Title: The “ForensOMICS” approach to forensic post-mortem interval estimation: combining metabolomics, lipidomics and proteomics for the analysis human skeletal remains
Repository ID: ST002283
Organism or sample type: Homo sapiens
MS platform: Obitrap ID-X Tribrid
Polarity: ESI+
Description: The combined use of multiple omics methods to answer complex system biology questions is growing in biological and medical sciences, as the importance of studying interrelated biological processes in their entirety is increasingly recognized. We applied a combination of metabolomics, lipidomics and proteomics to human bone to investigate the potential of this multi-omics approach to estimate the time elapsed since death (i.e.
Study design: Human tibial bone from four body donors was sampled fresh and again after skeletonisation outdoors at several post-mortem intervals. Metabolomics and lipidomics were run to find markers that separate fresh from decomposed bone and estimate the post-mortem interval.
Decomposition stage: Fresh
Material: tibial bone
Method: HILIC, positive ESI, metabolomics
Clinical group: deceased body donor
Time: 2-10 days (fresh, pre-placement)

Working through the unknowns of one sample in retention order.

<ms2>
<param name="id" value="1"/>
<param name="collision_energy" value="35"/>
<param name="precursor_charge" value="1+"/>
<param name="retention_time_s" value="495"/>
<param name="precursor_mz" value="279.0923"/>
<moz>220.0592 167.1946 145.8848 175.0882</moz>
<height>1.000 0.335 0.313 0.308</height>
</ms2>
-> Best ion formula, uncertain: C8H15N4O7+.

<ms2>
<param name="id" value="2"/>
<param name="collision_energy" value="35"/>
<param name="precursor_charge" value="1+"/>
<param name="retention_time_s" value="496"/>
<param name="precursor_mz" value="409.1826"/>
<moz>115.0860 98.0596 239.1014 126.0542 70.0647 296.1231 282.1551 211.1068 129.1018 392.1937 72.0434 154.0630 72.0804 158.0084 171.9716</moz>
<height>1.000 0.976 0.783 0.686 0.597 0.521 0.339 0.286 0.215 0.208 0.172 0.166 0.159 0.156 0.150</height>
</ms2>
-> No formula scored well. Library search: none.

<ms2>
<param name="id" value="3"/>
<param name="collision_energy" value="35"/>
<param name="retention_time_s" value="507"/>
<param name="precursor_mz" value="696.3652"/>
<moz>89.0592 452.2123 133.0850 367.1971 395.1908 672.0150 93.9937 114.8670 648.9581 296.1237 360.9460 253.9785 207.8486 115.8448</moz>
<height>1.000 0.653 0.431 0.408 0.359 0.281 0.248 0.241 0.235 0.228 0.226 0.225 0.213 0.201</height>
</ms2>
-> No formula scored well. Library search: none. The spectrum may be mixed.

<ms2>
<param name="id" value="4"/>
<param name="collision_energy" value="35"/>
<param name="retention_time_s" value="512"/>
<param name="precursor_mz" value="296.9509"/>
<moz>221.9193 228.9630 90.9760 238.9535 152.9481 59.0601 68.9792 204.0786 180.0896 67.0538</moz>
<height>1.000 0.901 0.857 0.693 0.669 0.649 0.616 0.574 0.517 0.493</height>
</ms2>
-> Likely inorganic or metal-containing ion.

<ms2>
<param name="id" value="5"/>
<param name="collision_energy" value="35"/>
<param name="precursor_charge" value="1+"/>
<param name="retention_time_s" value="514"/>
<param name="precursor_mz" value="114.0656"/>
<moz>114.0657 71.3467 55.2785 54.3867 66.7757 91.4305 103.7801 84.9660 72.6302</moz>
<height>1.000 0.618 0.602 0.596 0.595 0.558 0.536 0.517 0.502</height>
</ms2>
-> Best ion formula, uncertain: C4H8N3O+. This scan alone may not settle the call. Much of the strong signal is not assigned to this ion.

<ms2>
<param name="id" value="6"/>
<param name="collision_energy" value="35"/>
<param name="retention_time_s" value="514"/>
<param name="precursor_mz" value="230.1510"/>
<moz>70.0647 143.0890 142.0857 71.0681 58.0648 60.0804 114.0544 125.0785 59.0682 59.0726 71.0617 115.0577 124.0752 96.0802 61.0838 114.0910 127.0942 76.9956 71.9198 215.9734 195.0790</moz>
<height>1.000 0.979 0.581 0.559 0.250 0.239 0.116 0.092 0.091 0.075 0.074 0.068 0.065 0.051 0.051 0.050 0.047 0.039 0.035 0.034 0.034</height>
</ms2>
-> No formula scored well. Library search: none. The spectrum may be mixed.

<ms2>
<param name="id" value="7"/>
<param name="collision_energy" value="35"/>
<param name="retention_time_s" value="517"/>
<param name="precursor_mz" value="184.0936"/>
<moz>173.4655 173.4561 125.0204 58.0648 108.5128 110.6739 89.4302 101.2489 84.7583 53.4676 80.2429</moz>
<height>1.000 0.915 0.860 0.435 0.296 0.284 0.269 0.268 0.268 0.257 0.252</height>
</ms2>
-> Best ion formula, uncertain: C7H15NNaO3+. This scan alone may not settle the call. Much of the strong signal is not assigned to this ion.

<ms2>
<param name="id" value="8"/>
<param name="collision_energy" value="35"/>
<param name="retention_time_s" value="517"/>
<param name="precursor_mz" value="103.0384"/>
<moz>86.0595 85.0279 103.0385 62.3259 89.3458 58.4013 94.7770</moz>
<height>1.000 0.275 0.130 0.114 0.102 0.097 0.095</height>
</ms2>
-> The ion is C4H7O3+. This scan alone may not settle the call. Much of the strong signal is not assigned to this ion.

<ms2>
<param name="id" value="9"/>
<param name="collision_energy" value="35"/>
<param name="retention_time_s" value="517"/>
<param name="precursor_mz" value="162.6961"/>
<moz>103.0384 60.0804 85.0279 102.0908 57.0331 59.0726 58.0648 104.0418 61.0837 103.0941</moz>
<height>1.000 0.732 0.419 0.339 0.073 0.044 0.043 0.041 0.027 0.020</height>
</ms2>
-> No formula scored well. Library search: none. The spectrum may be mixed.

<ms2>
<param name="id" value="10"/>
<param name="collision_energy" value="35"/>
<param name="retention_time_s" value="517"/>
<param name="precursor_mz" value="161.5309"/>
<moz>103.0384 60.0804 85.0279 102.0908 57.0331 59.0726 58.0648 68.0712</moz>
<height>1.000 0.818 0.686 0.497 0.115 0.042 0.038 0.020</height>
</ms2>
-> No formula scored well. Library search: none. The spectrum may be mixed.

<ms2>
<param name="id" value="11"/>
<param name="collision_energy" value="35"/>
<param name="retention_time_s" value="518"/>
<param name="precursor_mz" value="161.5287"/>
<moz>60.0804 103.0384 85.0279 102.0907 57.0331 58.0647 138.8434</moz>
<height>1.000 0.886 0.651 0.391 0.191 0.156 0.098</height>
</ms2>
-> No formula scored well. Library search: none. The spectrum may be mixed.

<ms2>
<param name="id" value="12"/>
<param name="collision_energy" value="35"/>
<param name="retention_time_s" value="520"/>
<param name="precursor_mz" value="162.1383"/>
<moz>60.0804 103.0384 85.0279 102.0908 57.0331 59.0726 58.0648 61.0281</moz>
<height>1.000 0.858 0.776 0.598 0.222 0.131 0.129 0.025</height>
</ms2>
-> No formula scored well. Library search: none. The spectrum may be mixed.

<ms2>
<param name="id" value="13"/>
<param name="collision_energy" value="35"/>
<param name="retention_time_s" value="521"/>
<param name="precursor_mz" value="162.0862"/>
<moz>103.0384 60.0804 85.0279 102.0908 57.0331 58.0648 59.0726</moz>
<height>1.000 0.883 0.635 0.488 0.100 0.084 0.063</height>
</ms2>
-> No formula scored well. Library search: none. The spectrum may be mixed.

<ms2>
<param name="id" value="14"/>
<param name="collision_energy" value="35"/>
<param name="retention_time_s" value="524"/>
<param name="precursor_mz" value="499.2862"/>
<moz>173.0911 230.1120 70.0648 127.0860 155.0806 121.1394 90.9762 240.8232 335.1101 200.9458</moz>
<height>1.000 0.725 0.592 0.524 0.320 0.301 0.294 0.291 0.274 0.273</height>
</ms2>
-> Best ion formula, uncertain: C22H39N6O7+. This scan alone may not settle the call.
Assigned peaks: 230.1120 C9H16N3O4+; 173.0911 C7H13N2O3+; 155.0806 C7H11N2O2+; 127.0860 C6H11N2O+; 70.0648 C4H8N+
Chance of each structure for C22H38N6O7 [M+H]+: 0.21 CC(NC(=O)C(NC(=O)CNC(=O)C(N)C(C)C)C(C)C)C(=O)N1CCCC1C(=O)NCC(=O)O; 0.79 other

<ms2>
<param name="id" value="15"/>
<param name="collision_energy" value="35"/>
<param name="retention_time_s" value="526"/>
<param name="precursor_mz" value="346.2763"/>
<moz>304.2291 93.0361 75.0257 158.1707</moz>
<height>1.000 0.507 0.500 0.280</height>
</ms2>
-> Best ion formula, uncertain: C19H40NO2S+.
Assigned peaks: 304.2291 C16H34NO2S+ (loss of C3H6); 93.0361 C3H9OS+; 75.0257 C3H7S+

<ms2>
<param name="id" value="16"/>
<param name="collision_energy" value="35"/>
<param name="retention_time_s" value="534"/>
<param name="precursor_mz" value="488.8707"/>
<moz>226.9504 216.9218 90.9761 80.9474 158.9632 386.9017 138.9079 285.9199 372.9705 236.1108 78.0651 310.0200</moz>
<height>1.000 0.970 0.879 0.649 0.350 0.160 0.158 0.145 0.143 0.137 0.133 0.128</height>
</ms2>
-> Likely inorganic or metal-containing ion.

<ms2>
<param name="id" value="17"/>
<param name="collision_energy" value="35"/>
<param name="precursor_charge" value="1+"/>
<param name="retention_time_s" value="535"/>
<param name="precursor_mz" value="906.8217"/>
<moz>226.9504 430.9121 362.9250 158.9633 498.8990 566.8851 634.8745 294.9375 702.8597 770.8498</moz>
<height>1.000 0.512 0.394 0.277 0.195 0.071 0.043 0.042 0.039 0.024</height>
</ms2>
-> Reads as salt cluster ion (C13H13O26Na14+).

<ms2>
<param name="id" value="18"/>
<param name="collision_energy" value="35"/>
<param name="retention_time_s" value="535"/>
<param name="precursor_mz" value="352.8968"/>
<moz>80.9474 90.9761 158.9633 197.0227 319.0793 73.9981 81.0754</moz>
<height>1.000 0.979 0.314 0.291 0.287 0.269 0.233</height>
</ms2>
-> Likely inorganic or metal-containing ion.

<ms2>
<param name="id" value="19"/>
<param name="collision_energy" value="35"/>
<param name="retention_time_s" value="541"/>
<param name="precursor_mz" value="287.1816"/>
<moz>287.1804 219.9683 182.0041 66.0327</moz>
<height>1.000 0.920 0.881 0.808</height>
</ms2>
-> The ion is C11H23N6O3+. This scan alone may not settle the call.

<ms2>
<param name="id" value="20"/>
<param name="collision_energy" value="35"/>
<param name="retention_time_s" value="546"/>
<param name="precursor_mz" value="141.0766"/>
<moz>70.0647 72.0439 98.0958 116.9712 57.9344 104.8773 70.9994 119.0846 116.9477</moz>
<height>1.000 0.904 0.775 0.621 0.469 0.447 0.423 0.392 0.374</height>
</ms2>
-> The ion is C5H9N4O+. This scan alone may not settle the call. Much of the strong signal is not assigned to this ion.

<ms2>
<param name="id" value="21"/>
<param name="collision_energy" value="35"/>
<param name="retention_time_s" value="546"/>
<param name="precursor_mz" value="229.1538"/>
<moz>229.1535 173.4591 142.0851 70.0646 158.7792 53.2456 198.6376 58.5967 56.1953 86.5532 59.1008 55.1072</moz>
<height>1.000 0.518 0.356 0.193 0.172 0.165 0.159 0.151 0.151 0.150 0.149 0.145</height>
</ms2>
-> Best ion formula, uncertain: C11H21N2O3+. This scan alone may not settle the call. Much of the strong signal is not assigned to this ion.

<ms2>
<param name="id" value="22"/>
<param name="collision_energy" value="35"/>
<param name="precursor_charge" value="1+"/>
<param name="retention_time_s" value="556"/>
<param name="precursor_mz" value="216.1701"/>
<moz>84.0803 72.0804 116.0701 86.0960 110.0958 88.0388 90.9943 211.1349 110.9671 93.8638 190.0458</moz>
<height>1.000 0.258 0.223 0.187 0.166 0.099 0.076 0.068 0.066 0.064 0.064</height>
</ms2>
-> C10H22N3O2+; most likely C10H21N3O2 as [M+H]+. No structure assigned.
Assigned peaks: 116.0701 C5H10NO2+; 110.0958 C7H12N+; 88.0388 C3H6NO2+; 86.0960 C5H12N+; 84.0803 C5H10N+; 72.0804 C4H10N+
